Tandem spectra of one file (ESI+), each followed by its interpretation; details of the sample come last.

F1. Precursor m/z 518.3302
Tall, >50%: [184.072 [C5H15NO4P+]]
Short, <15%: [86.079 / 104.107 [C5H14NO+] / 107.049 / 109.028 / 125.007 / 145.092 / 150.057 / 153.970 / 184.027 / 185.075 / 233.027 / 299.252 / 351.243 / 359.196 / 457.321 / 487.374 / 491.243 / 499.326 / 500.314 [C26H47NO6P+ (loss of H2O)] / 515.344 / 516.365]
Result: A weak lead: LPC 18:3, C26H48NO7P, [M+H]+. This scan alone may not settle the call. Estimated probability 0.66. Retention time: 6.0 min.

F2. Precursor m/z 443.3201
Tall, >50%: [151.075 [C9H11O2+]]
Medium, 15-50%: [191.106 [C12H15O2+]]
Short, <15%: [119.084 [C9H11+] / 123.077 / 135.115 [C10H15+] / 147.118 [C11H15+] / 149.099 / 152.079 / 159.117 [C12H15+] / 168.099 / 171.116 [C13H15+] / 177.088 / 189.092 [C12H13O2+] / 191.182 / 205.125 [C13H17O2+] / 213.169 / 214.167 / 219.135 / 233.191 [C16H25O+] / 237.107 / 407.313 / 441.290]
Result: Best ion formula, uncertain: C28H43O4+. This scan alone may not settle the call. Estimated probability 0.75. Retention time: 5.2 min.
Candidates for C28H42O4 [M+H]+, with the chance of each: CC(=CCCC(C)=CCCC1(C)CCc2cc(O)c(C)c(C)c2O1)CCC=C(CO)CO 0.10; atomaric acid, COc1cc(C)c(O)c(CC2(C)C(C)CCC3(C)C(CCC(=O)O)C(=C(C)C)CCC23)c1 0.04; not listed 0.86

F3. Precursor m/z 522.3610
Tall, >50%: [184.072 [C5H15NO4P+]]
Short, <15%: [86.094 / 104.105 [C5H14NO+] / 124.999 [C2H6O4P+] / 185.076 / 258.112 / 339.290 / 504.347]
Result: Best ion formula, uncertain: C26H53NO7P+. This scan alone may not settle the call. Estimated probability 0.64. Retention time: 7.4 min.

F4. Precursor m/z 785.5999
Tall, >50%: [357.280 [C24H37O2+]]
Medium, 15-50%: [327.270 [C23H35O+] / 339.268 [C24H35O+] / 355.265 [C24H35O2+] / 356.294 / 358.283 / 373.272 [C24H37O3+] / 374.272]
Short, <15%: [135.115 / 147.118 [C11H15+] / 155.068 / 195.142 / 215.180 [C16H23+] / 221.153 [C14H21O2+] / 309.259 [C23H33+] / 321.254 [C24H33+] / 328.273 / 337.254 [C24H33O+] / 340.276 / 375.290 [C24H39O3+] / 391.285 [C24H39O4+] / 392.314]
Result: Best ion formula, uncertain: C48H81O8+. This scan alone may not settle the call. Estimated probability 0.86. Retention time: 5.1 min.

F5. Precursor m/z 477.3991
Tall, >50%: [165.091 [C10H13O2+]]
Medium, 15-50%: [337.273 [C21H37O3+]]
Short, <15%: [95.082 / 107.085 [C8H11+] / 109.101 [C8H13+] / 123.119 [C9H15+] / 125.096 [C8H13O+] / 133.101 [C10H13+] / 135.115 / 137.132 [C10H17+] / 147.115 [C11H15+] / 149.097 [C10H13O+] / 159.115 / 176.982 / 177.164 [C13H21+] / 187.149 [C14H19+] / 195.008 / 203.181 [C15H23+] / 205.121 [C13H17O2+] / 245.192 [C17H25O+] / 313.277 / 443.348 [C29H47O3+ (loss of CH6O)]]
Result: Best ion formula, uncertain: C30H53O4+. This scan alone may not settle the call. Estimated probability 0.69. Retention time: 6.8 min.
Candidates for C30H52O4 [M+H]+, with the chance of each: Protopanaxatriol, CC(C)=CCCC(C)(O)C1CCC2(C)C1C(O)CC1C3(C)CCC(O)C(C)(C)C3C(O)CC12C 0.15; C=C(C)C(O)CCC(C)(O)C1CCC2(C)C1C(O)CC1C3(C)CCC(O)C(C)(C)C3CCC12C 0.05; not listed 0.80

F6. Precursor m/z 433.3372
Tall, >50%: [283.243 [C21H31+] / 289.216 [C19H29O2+]]
Medium, 15-50%: [133.100 [C10H13+] / 145.101 [C11H13+] / 147.112 / 159.115 [C12H15+] / 161.130 / 175.145 / 177.092 [C11H13O2+] / 189.163 [C14H21+] / 201.163 [C15H21+] / 213.159 / 255.209 [C19H27+] / 271.206 [C19H27O+] / 273.221 [C19H29O+] / 284.243 / 290.216 / 301.257 / 415.320 [C27H43O3+ (loss of H2O)] / 433.335 [precursor]]
Short, <15%: [123.077 / 187.148 [C14H19+]]
Result: Likely formula C27H44O4 ([M+H]+, ion C27H45O4+). Estimated probability 0.89. Retention time: 7.3 min.
Candidates for C27H44O4 [M+H]+, with the chance of each: Gitogenin, CC1CCC2(OC1)OC1CC3C4CCC5CC(O)C(O)CC5(C)C4CCC3(C)C1C2C 0.22; 5beta-spirostan-1beta,3alpha-diol, CC1CCC2(OC1)OC1CC3C4CCC5CC(O)CC(O)C5(C)C4CCC3(C)C1C2C 0.05; Rockogenin, CC1CCC2(OC1)OC1CC3C4CCC5CC(O)CCC5(C)C4CC(O)C3(C)C1C2C 0.05; CC1CCC2(OC1)OC1CC3C4CCC5C(O)C(O)CCC5(C)C4CCC3(C)C1C2C 0.04; not listed 0.64

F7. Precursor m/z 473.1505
Tall, >50%: [473.145 [precursor]]
Short, <15%: [107.084 / 121.101 [C9H13+] / 133.100 / 147.116 [C11H15+] / 149.096 [C10H13O+] / 161.129 / 165.092 [C10H13O2+] / 166.094 / 179.068 / 201.158 [C10H21N2O2+] / 208.055 [C8H11NNaO4+] / 213.163 / 297.119 / 333.111 / 341.065 [C16H15ClN2NaO3+] / 361.135 / 362.139 / 413.090 [C19H19ClN2NaO5+ (loss of C3H8O)] / 445.108 [C20H23ClN2NaO6+ (loss of C2H4)] / 447.112 / 471.303]
Result: [M+Na]+ of C22H27ClN2O6; best candidate, uncertain: N-acetylamlodipine, CCOC(=O)C1=C(COCCNC(C)=O)NC(C)=C(C(=O)OC)C1c1ccccc1Cl. Another ion of the same compound would help confirm this. Estimated probability 0.63. Retention time: 5.0 min.

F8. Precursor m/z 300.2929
Tall, >50%: [252.269 [C17H34N+ (loss of CH4O2)] / 282.281 [C18H36NO+ (loss of H2O)]]
Medium, 15-50%: [107.085 [C8H11+] / 160.101 / 264.268 [C18H34N+ (loss of 2 H2O)]]
Short, <15%: [80.047 / 95.082 / 96.085 / 109.100 [C8H13+] / 119.082 / 121.100 [C9H13+] / 133.098 / 147.114 / 149.132 [C11H17+] / 189.163 / 253.260 / 254.279 / 262.252 / 263.256 / 265.256 / 271.281 / 283.277]
Result: A weak lead: SPB 18:1;O2, C18H37NO2, [M+H]+. Estimated probability 0.58. Retention time: 6.4 min.

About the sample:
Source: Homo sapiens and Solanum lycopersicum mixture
MS platform: maXis
Preparation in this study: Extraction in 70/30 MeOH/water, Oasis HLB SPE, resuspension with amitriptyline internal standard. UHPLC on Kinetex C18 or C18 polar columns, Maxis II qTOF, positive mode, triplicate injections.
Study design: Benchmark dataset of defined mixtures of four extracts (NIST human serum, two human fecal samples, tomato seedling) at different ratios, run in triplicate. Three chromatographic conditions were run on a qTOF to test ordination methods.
Serum percent: 0
Extract: 70/30 methanol/water, SPE Oasis HLB
Material: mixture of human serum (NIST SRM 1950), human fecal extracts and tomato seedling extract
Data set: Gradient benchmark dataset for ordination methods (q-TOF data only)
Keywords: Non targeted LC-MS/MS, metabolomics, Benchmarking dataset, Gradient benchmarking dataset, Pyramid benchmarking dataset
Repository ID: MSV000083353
